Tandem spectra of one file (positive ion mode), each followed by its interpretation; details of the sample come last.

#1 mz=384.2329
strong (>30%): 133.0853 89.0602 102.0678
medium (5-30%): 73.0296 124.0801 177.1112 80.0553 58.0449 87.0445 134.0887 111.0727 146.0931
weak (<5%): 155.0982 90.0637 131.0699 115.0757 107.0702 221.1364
By mass alone: 89.0602 C4H9O2+, 87.0445 C4H7O2+, 73.0296 C3H5O2+. Commonly read as 89.0602 (polyethylene glycol unit), though other structures fit. RT = 4.1 min

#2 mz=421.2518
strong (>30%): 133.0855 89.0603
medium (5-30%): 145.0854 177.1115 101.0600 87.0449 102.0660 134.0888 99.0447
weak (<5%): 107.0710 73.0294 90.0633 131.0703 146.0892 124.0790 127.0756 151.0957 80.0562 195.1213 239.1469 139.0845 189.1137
By mass alone: 102.0660 C3H8N3O+, 89.0603 C4H9O2+, 87.0449 C4H7O2+. Commonly read as 89.0603 (polyethylene glycol unit), though other structures fit. RT = 4.1 min

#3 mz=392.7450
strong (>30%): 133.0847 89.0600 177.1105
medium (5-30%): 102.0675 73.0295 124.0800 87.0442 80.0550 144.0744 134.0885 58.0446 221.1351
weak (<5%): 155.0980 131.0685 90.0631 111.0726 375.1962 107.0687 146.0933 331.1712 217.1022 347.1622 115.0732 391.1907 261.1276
By mass alone: 89.0600 C4H9O2+, 87.0442 C4H7O2+, 73.0295 C3H5O2+. Commonly read as 89.0600 (polyethylene glycol unit), though other structures fit. RT = 4.2 min

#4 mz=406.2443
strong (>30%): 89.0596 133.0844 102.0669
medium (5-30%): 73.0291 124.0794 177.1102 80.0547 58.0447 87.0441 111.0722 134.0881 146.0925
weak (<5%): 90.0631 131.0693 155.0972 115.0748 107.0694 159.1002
By mass alone: 89.0596 C4H9O2+, 87.0441 C4H7O2+, 73.0291 C3H5O2+. Commonly read as 89.0596 (polyethylene glycol unit), though other structures fit. RT = 4.2 min

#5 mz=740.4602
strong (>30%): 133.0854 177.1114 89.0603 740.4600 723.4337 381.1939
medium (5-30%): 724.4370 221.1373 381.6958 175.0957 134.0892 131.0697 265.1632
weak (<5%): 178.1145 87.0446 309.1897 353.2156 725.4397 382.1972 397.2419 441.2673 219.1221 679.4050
Tentatively HO-PEG16-OH, OCCOCCOCCOCCOCCOCCOCCOCCOCCOCCOCCOCCOCCOCCOCCOCCO (C32H66O17, [M+NH4]+). Likely class: Organooxygen compounds. (p = 0.68). RT = 4.1 min.
Fragment ions: 740.4600: precursor; 381.1939: C20H29O7+; 309.1897: C14H29O7+; 131.0697: C6H11O3+; 89.0603: C4H9O2+; 87.0446: C4H7O2+
Possible structures for C32H66O17 [M+NH4]+ (probability): 0.68 HO-PEG16-OH, OCCOCCOCCOCCOCCOCCOCCOCCOCCOCCOCCOCCOCCOCCOCCOCCO; 0.32 something else

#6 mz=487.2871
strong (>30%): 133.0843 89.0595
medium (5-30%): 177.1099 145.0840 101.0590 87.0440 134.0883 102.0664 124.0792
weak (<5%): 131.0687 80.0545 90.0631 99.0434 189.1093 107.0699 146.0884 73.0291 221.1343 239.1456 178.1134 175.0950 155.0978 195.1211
By mass alone: 89.0595 C4H9O2+, 87.0440 C4H7O2+. Commonly read as 89.0595 (polyethylene glycol unit), though other structures fit. RT = 4.2 min

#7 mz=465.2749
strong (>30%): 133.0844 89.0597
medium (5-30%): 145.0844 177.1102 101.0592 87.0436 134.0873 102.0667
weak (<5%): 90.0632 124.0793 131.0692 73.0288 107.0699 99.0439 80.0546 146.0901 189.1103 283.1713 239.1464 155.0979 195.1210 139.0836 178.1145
By mass alone: 89.0597 C4H9O2+, 87.0436 C4H7O2+. Commonly read as 89.0597 (polyethylene glycol unit), though other structures fit. RT = 4.2 min

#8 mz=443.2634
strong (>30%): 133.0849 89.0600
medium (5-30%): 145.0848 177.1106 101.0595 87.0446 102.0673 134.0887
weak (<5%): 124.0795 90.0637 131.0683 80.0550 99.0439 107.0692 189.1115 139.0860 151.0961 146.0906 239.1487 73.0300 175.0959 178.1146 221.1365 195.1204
Best ion formula, uncertain: C23H39O8+. The call may need more than this one scan. RT = 4.2 min

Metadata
Source given for the study: food metagenome
Mass spectrometer: maXis
Study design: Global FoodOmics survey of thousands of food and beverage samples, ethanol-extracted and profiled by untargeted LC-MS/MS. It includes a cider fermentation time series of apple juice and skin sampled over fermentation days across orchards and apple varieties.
Extract: ethanol-water
Method: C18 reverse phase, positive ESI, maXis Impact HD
Title: GFOP - Food - Plate1-26;28
Tags: Food, Global FoodOmics, GFOP, Beverage
